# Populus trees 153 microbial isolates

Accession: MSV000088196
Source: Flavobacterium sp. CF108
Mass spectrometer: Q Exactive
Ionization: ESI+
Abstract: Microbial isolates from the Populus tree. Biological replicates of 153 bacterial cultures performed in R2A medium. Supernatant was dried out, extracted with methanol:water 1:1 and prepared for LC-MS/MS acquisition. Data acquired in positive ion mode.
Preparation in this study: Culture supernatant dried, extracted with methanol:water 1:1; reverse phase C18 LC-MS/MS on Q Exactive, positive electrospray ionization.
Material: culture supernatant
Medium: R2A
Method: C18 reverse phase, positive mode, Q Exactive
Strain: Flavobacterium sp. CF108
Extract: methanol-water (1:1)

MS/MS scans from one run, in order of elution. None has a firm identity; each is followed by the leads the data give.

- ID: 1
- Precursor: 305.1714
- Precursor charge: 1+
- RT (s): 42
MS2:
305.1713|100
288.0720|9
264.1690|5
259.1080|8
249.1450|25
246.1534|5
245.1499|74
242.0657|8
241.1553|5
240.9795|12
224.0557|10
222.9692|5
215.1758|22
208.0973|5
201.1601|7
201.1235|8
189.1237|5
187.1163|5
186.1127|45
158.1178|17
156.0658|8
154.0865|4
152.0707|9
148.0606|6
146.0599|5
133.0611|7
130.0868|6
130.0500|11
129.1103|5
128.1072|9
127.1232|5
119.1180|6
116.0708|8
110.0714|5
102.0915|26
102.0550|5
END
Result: C13H25N2O6+; most likely C13H24N2O6 as [M+H]+. No structure assigned. (p = 0.84).
Peaks:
  305.1713 = C13H25N2O6+ precursor
  249.1450 = C10H21N2O5+ (loss of C3H4O)
  245.1499 = C11H21N2O4+ (loss of C2H4O2)
  241.1553 = C12H21N2O3+ (loss of CH2O2 + H2O)
  215.1758 = C11H23N2O2+ (loss of C2H2O4)
  208.0973 = C11H14NO3+ (loss of C2H11NO3)
  201.1601 = C10H21N2O2+
  201.1235 = C9H17N2O3+
  189.1237 = C8H17N2O3+
  186.1127 = C9H16NO3+
  158.1178 = C8H16NO2+
  156.0658 = C7H10NO3+
  154.0865 = C8H12NO2+
  152.0707 = C8H10NO2+
  148.0606 = C5H10NO4+
  146.0599 = C9H8NO+
  133.0611 = C4H9N2O3+
  130.0868 = C6H12NO2+
  130.0500 = C5H8NO3+
  128.1072 = C7H14NO+
  127.1232 = C7H15N2+
  119.1180 = C5H15N2O+
  116.0708 = C5H10NO2+
  102.0915 = C5H12NO+
  102.0550 = C4H8NO2+

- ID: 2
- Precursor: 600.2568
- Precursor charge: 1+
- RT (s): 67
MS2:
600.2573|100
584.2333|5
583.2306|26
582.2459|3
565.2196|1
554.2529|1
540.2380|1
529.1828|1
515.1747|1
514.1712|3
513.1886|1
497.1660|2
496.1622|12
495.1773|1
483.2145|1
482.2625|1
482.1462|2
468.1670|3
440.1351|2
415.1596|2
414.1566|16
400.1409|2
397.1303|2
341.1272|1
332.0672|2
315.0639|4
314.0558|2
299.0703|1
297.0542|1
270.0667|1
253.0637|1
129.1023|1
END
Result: Candidate ion formulas, none certain: C30H38N3O10+ 0.55. The first would be C30H37N3O10 as [M+H]+. If C30H38N3O10+: fragment formulas: 583.2306 C30H35N2O10+, 582.2459 C30H36N3O9+, 514.1712 C26H28NO10+, 513.1886 C26H29N2O9+, 496.1622 C26H26NO9+, 483.2145 C26H31N2O7+, 482.1462 C25H24NO9+, 468.1670 C25H26NO8+, 440.1351 C23H22NO8+, 414.1566 C22H24NO7+, 400.1409 C21H22NO7+, 299.0703 C20H11O3+. Mass differences fit NH3 to 583.2306, H2O to 582.2459.

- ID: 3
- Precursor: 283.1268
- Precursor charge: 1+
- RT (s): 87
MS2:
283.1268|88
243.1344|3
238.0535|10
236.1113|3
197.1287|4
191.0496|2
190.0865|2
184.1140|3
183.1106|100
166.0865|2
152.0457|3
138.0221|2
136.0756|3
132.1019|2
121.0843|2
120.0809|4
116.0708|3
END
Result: Tentatively gamma-Glutamylleucine, CC(C)CC(NC(=O)CCC(N)C(=O)O)C(=O)O or a related isomer (C11H20N2O5, [M+Na]+). Class: Carboxylic acids and derivatives. Another ion of the same compound would help confirm this. (p = 0.56).
Peaks:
  283.1268 = C11H20N2NaO5+ precursor
  183.1106 = C7H16N2NaO2+
